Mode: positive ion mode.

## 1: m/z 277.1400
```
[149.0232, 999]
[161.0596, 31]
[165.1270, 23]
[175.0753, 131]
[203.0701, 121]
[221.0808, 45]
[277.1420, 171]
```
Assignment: Tentative composition C16H21O4+. Retention time: 233 s.
Peaks:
  149.0232: C8H5O3+
  175.0753: C11H11O2+
  203.0701: C12H11O3+ (C4H10O lost)
  221.0808: C12H13O4+ (C4H8 lost)
  277.1420: precursor

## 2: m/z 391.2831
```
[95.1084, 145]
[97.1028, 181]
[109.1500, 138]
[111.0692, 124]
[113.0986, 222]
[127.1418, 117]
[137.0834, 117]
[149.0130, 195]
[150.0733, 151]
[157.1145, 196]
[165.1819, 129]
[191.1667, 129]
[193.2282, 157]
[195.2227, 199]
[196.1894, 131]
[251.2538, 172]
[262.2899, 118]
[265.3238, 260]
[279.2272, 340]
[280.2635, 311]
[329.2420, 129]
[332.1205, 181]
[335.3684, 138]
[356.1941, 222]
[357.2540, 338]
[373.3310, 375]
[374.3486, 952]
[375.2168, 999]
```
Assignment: Tentative composition C24H39O4+. Retention time: 544 s.

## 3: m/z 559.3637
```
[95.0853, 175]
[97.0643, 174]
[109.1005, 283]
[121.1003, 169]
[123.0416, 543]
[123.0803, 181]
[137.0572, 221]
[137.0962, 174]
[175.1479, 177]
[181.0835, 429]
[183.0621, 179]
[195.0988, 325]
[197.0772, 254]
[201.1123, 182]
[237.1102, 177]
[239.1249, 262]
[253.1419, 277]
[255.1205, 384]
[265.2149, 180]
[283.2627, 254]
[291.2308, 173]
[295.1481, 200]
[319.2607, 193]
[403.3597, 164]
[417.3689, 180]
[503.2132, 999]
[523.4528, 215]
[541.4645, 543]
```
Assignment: Small ions: 137.0962 C9H13O+, 123.0803 C8H11O+, 121.1003 C9H13+, 109.1005 C8H13+, 95.0853 C7H11+. No confident formula. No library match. Retention time: 692 s.

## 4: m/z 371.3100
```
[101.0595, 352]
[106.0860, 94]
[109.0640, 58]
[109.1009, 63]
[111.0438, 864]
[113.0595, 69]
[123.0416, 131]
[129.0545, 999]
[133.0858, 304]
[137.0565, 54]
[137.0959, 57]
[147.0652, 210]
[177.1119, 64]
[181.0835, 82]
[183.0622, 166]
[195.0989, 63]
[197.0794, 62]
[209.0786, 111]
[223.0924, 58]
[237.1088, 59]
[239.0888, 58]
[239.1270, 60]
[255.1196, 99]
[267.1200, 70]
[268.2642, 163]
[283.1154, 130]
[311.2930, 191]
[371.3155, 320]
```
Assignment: Small ions: 137.0959 C9H13O+, 133.0858 C6H13O3+, 129.0545 C6H9O3+, 113.0595 C6H9O2+, 111.0438 C6H7O2+, 109.1009 C8H13+, 106.0860 C4H12NO2+, 101.0595 C5H9O2+. No confident formula. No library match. Retention time: 708 s.

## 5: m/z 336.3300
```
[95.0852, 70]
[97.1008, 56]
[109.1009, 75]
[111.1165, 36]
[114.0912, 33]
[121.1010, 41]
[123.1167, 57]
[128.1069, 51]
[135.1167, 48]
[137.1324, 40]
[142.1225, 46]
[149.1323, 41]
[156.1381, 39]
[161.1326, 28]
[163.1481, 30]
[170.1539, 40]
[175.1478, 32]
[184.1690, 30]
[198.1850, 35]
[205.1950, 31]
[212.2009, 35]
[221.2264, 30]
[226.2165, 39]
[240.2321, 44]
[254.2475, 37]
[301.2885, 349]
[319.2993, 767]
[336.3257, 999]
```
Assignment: Small ions: 135.1167 C10H15+, 128.1069 C7H14NO+, 123.1167 C9H15+, 121.1010 C9H13+, 109.1009 C8H13+, 97.1008 C7H13+, 95.0852 C7H11+. No confident formula. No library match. Retention time: 729 s.

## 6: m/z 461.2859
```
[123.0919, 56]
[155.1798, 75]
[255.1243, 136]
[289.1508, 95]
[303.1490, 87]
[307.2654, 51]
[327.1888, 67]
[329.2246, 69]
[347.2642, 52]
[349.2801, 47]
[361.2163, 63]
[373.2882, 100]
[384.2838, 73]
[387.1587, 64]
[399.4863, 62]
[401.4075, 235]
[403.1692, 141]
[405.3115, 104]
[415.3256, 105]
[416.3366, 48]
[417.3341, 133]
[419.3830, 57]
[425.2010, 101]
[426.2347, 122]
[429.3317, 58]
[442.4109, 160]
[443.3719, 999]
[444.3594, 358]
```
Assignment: Small ions: 155.1798 C11H23+, 123.0919 C7H11N2+. No confident formula. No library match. Retention time: 867 s.

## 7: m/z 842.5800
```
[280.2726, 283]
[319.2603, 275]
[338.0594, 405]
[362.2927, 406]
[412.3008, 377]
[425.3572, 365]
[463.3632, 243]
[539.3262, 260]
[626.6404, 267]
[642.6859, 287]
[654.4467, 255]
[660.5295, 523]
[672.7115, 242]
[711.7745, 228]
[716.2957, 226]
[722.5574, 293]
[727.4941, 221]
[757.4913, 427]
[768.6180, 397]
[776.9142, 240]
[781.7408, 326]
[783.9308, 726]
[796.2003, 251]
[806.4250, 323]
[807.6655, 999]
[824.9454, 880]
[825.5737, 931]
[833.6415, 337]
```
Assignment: Tentative composition C50H76N5O6+. Another ion of the same compound would help confirm this. Retention time: 879 s.

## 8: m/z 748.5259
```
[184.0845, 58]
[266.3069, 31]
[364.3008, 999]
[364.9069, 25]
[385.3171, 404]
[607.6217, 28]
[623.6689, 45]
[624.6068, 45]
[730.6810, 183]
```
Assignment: Tentatively the lipid PE 38:5 (C43H76NO8P, [M+H-H2O]+). A better scan would help confirm this. Retention time: 1195 s.
Peaks:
  364.3008: C26H38N+

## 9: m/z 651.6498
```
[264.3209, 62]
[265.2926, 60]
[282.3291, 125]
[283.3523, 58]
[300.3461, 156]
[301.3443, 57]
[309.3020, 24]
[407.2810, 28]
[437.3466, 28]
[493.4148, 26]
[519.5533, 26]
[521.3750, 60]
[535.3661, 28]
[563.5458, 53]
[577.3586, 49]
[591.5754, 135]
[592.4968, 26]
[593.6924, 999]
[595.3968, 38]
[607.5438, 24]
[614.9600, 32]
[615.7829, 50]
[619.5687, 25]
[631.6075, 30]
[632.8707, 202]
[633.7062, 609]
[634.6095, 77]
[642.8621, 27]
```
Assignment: Likely inorganic or metal-containing ion. A better scan would help confirm this. Retention time: 1442 s.

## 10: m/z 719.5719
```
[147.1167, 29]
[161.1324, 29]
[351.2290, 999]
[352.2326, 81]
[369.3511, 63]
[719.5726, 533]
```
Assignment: Likely the lipid CE 22:6 (C49H76O2, [M+Na]+). Retention time: 1679 s.
Peaks:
  351.2290: C22H32NaO2+
  369.3511: C27H45+
  719.5726: precursor

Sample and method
Species: Homo sapiens
Acquired on: LTQ Velos ETD
This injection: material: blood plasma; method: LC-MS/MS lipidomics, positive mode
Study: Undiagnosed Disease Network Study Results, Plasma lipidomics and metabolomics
